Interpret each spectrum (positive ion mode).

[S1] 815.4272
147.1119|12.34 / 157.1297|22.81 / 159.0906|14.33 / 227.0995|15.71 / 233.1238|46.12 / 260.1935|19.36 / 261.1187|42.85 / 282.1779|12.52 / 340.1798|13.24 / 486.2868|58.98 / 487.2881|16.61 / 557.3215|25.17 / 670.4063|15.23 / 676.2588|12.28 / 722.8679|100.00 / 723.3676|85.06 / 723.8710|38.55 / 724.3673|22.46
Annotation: Neutral losses: C3H9NO2 to 724.3673. tR 4.6 min.

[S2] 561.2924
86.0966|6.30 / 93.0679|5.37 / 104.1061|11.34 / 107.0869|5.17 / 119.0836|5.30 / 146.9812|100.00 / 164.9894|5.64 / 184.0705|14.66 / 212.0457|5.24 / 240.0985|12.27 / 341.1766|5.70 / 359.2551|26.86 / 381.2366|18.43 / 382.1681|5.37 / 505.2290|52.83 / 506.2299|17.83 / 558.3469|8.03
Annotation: Neutral losses: C4H8 to 505.2290. By mass alone: 107.0869 C8H11+, 104.1061 C5H14NO+, 86.0966 C5H12N+. tR 6.5 min.

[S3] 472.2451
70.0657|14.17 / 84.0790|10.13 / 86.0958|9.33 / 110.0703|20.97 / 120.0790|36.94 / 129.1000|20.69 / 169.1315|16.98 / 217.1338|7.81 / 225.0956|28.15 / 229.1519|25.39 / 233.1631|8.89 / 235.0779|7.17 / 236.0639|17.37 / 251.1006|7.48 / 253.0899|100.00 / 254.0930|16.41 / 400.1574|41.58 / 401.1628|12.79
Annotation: By mass alone: 86.0958 C5H12N+, 84.0790 C5H10N+, 70.0657 C4H8N+. tR 4.3 min.

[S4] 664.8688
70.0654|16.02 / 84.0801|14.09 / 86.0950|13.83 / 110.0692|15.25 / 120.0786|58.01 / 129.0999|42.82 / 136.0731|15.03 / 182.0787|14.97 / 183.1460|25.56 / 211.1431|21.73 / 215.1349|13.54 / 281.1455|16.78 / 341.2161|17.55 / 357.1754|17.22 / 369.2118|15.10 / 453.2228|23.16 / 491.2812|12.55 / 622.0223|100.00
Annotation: By mass alone: 86.0950 C5H12N+, 84.0801 C5H10N+, 70.0654 C4H8N+. Commonly read as 70.0654 (proline immonium), though other structures fit. tR 4.8 min.

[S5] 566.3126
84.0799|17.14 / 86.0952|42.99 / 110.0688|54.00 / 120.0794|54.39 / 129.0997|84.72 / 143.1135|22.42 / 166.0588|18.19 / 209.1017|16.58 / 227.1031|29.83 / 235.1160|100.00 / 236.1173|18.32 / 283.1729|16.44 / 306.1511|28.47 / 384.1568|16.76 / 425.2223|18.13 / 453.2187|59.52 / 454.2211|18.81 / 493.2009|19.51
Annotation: By mass alone: 86.0952 C5H12N+, 84.0799 C5H10N+. Commonly read as 86.0952 (leucine or isoleucine immonium), 84.0799 (lysine or pipecolate immonium), though other structures fit. tR 4.6 min.

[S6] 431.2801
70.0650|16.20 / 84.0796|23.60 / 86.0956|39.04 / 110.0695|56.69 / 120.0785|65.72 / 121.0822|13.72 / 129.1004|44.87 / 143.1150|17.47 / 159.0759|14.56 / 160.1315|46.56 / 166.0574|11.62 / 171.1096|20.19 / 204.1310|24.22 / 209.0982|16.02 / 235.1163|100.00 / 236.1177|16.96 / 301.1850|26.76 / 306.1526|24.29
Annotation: By mass alone: 86.0956 C5H12N+, 84.0796 C5H10N+, 70.0650 C4H8N+. Commonly read as 86.0956 (leucine or isoleucine immonium), 84.0796 (lysine or pipecolate immonium), 70.0650 (proline immonium), though other structures fit. tR 4.4 min.

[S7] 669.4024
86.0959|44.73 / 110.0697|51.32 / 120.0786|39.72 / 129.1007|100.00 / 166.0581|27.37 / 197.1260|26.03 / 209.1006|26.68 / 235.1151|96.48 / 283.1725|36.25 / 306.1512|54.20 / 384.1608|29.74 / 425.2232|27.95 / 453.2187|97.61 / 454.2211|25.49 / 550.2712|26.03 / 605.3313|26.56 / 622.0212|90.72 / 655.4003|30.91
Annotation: By mass alone: 86.0959 C5H12N+. Commonly read as 86.0959 (leucine or isoleucine immonium), though other structures fit. tR 4.6 min.

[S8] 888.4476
86.0953|51.81 (C5H12N+) / 120.0784|100.00 / 185.0895|42.82 / 203.1364|82.47 / 276.1298|93.12 (C9H18N5O5+) / 280.1627|44.68 / 298.1717|61.77 / 347.1658|42.46 / 500.3018|75.83 / 721.3344|47.34 / 721.8378|58.54 / 730.3426|43.63 / 730.8447|44.26 / 777.8764|65.92 / 778.3773|54.54 / 836.4161|43.31 (C42H58N7O11+ loss of C4H4) / 836.9178|48.02 / 888.4481|51.81 (C46H62N7O11+ (precursor))
Annotation: Ion formula probably C46H62N7O11+. Another ion of the same compound would help confirm this. Confidence 0.55. tR 4.7 min.

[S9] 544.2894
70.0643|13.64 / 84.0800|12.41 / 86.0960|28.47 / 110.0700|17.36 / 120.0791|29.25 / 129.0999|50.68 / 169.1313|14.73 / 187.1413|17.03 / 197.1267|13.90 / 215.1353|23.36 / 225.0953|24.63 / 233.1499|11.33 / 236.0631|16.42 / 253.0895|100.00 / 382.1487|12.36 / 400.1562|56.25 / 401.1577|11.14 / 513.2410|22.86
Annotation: By mass alone: 86.0960 C5H12N+, 84.0800 C5H10N+, 70.0643 C4H8N+. Commonly read as 86.0960 (leucine or isoleucine immonium), though other structures fit. tR 4.4 min.

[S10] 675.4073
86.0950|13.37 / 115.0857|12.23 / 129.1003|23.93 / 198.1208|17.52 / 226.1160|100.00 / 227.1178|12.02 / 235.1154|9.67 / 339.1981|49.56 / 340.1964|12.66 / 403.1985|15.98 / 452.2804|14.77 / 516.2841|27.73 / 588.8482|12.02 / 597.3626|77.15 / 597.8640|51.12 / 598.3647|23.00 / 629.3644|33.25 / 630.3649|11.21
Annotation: Neutral losses: C2H6O to 629.3644, C6H6 to 597.3626. By mass alone: 115.0857 C5H11N2O+, 86.0950 C5H12N+. tR 4.8 min.

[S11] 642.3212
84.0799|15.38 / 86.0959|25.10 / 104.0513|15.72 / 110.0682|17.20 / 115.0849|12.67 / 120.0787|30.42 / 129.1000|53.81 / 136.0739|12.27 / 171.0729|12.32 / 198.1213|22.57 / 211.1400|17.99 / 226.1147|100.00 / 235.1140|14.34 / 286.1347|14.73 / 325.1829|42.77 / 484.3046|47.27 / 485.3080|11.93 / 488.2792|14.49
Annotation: By mass alone: 115.0849 C5H11N2O+, 86.0959 C5H12N+, 84.0799 C5H10N+. Commonly read as 86.0959 (leucine or isoleucine immonium), 84.0799 (lysine or pipecolate immonium), though other structures fit. tR 4.5 min.

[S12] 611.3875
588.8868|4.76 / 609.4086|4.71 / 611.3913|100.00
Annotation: Ion formula probably C30H60O10P+. Another ion of the same compound would help confirm this. tR 9.5 min.

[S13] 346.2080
86.0960|3.27 / 130.0625|5.75 / 132.0788|14.40 (C9H10N+) / 141.0992|7.19 / 142.0608|4.05 (C5H8N3O2+) / 143.0701|11.92 (C7H11O3+) / 144.0772|12.42 (C5H10N3O2+) / 146.0582|2.22 / 159.0894|33.57 (C10H11N2+) / 160.0904|2.46 / 170.0578|2.58 / 172.1082|4.39 (C7H14N3O2+) / 174.0891|26.83 (C11H12NO+) / 175.0936|4.07 / 188.0682|3.67 / 216.0990|100.00 (C13H14NO2+) / 217.1009|11.46 / 233.1248|9.36
Annotation: [M+H]+ of C19H27N3O3; a weak lead is CCOC(=O)C(Cc1c[nH]c2ccccc12)NC(=O)C(N)CC(C)C or something close to it. Confidence 0.64. tR 4.6 min.
Ranked candidates for C19H27N3O3 [M+H]+: CCOC(=O)C(Cc1c[nH]c2ccccc12)NC(=O)C(N)CC(C)C 64%; CCOC(=O)C(Cc1c[nH]c2ccccc12)NC(=O)C(N)C(C)CC (in silico) 4%; none of these 32%

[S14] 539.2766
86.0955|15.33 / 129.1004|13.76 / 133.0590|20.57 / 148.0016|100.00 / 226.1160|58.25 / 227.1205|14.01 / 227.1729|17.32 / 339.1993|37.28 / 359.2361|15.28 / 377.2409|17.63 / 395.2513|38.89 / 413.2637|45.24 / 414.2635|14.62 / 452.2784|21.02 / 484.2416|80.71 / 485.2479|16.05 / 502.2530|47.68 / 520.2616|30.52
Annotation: Ranked ion formulas (unconfirmed): C27H43N2O7S+ (97% of fragment height). By mass alone: 86.0955 C5H12N+. Commonly read as 86.0955 (leucine or isoleucine immonium), though other structures fit. tR 5.0 min.

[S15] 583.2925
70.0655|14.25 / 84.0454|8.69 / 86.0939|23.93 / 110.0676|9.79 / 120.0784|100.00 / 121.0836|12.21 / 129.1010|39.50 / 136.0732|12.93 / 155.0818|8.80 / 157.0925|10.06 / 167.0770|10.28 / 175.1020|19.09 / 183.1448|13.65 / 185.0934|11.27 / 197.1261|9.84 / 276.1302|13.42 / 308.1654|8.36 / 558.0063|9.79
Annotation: By mass alone: 84.0454 C4H6NO+, 70.0655 C4H8N+. tR 4.4 min.

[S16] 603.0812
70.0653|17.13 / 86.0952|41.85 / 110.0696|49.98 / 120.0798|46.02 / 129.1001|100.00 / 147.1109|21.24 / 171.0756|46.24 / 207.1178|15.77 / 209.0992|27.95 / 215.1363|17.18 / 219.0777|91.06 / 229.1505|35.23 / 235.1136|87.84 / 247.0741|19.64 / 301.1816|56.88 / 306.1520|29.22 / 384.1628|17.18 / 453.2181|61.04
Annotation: By mass alone: 147.1109 C6H15N2O2+, 86.0952 C5H12N+, 70.0653 C4H8N+. Commonly read as 86.0952 (leucine or isoleucine immonium), 70.0653 (proline immonium), though other structures fit. tR 4.5 min.

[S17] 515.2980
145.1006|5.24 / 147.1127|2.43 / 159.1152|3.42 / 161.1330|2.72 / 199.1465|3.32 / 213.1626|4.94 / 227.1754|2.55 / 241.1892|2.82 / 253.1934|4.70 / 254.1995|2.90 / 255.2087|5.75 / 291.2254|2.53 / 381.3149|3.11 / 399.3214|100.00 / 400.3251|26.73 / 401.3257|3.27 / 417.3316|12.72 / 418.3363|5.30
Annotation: Composition C27H47O7S+; not identified further. Much of the strong signal is not assigned to this ion. tR 5.4 min.

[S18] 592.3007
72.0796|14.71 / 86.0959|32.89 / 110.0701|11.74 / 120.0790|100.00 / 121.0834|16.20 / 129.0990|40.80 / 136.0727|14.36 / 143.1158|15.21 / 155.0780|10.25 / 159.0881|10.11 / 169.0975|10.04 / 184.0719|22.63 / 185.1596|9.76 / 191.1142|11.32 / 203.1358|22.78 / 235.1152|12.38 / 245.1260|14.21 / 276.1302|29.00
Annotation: By mass alone: 86.0959 C5H12N+, 72.0796 C4H10N+. tR 4.7 min.

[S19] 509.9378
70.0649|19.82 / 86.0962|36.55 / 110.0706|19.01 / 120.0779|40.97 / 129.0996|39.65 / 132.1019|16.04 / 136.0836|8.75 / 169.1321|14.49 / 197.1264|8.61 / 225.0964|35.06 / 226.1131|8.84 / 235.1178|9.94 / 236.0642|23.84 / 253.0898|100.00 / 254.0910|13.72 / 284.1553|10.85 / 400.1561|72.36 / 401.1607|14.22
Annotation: By mass alone: 86.0962 C5H12N+, 70.0649 C4H8N+. Commonly read as 86.0962 (leucine or isoleucine immonium), 70.0649 (proline immonium), though other structures fit. tR 4.5 min.

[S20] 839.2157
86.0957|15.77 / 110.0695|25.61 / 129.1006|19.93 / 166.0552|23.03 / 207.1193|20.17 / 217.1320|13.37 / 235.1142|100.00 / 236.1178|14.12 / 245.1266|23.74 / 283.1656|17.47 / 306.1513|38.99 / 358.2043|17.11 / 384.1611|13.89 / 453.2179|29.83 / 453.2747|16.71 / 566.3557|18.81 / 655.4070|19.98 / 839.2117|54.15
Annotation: By mass alone: 86.0957 C5H12N+. Commonly read as 86.0957 (leucine or isoleucine immonium), though other structures fit. tR 4.6 min.

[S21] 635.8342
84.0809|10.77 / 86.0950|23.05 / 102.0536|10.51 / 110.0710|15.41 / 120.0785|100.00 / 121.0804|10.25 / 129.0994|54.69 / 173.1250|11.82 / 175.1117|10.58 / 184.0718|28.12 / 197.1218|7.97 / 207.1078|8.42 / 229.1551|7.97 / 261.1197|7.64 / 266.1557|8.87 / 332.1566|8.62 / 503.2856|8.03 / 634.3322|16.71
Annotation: By mass alone: 102.0536 C4H8NO2+, 86.0950 C5H12N+, 84.0809 C5H10N+. tR 5.0 min.

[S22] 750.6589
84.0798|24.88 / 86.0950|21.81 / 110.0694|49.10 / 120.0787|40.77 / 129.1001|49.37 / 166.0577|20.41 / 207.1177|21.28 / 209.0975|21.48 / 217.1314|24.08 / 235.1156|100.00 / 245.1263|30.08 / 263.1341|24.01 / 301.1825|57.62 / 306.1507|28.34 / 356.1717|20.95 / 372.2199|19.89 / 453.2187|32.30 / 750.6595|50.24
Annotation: By mass alone: 86.0950 C5H12N+, 84.0798 C5H10N+. Commonly read as 86.0950 (leucine or isoleucine immonium), 84.0798 (lysine or pipecolate immonium), though other structures fit. tR 4.4 min.

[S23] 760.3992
86.0970|20.52 (C5H12N+) / 199.0680|37.52 / 201.1219|21.35 (C9H17N2O3+) / 217.0795|23.65 / 229.1142|15.72 (C5H17N4O6+) / 270.1055|97.41 / 271.1069|15.54 / 288.1163|100.00 / 300.1536|34.18 / 386.1980|15.58 / 401.1971|40.53 / 498.2160|24.50 / 516.2258|90.19 (C28H30N5O5+) / 517.2276|22.74 / 628.3268|14.93 / 629.3047|37.87 / 630.3116|17.44 / 760.4063|12.42 (C40H54N7O8+ (precursor))
Annotation: Ion formula probably C40H54N7O8+. Another ion of the same compound would help confirm this. Confidence 0.82. tR 4.3 min.

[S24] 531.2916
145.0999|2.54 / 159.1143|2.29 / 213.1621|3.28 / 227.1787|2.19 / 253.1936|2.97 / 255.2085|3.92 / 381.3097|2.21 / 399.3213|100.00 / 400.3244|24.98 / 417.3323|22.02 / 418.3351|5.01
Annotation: Composition C27H47O8S+; not identified further. Much of the strong signal is not assigned to this ion. tR 5.4 min.

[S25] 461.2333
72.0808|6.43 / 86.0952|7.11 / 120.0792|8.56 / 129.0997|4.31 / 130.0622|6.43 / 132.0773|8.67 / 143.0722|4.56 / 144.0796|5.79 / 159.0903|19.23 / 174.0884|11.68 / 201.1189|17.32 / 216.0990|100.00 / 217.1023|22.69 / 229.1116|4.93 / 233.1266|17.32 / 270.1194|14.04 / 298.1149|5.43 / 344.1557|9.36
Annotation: By mass alone: 86.0952 C5H12N+, 72.0808 C4H10N+. tR 4.4 min.

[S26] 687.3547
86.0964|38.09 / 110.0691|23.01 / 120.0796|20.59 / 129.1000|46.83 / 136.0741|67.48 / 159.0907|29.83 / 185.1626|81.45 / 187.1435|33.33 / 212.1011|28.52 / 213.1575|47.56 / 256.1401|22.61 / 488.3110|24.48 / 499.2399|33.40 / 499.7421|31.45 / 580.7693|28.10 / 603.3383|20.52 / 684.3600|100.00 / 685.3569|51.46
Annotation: By mass alone: 86.0964 C5H12N+. Commonly read as 86.0964 (leucine or isoleucine immonium), though other structures fit. tR 4.5 min.

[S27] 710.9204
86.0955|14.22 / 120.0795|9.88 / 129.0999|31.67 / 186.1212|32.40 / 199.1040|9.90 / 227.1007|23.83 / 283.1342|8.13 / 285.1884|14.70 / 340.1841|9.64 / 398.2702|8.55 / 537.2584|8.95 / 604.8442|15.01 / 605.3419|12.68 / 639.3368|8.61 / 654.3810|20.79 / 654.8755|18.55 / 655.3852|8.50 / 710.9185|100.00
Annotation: By mass alone: 86.0955 C5H12N+. Commonly read as 86.0955 (leucine or isoleucine immonium), though other structures fit. tR 4.5 min.

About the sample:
Source given for the study: food metagenome
Acquired on: maXis
Preparation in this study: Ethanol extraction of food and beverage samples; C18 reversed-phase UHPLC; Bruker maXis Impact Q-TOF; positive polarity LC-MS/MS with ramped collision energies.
Study design: A reference collection of about 3500 food and beverage samples from the Global FoodOmics Project, analysed by untargeted LC-MS/MS to support a food-specific spectral search tool. The runs are not arranged as a controlled experiment with comparison groups.
Sample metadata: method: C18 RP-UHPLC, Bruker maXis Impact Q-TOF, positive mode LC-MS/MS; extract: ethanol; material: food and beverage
Study: Global Foodomics dataset 3500
Tags: food
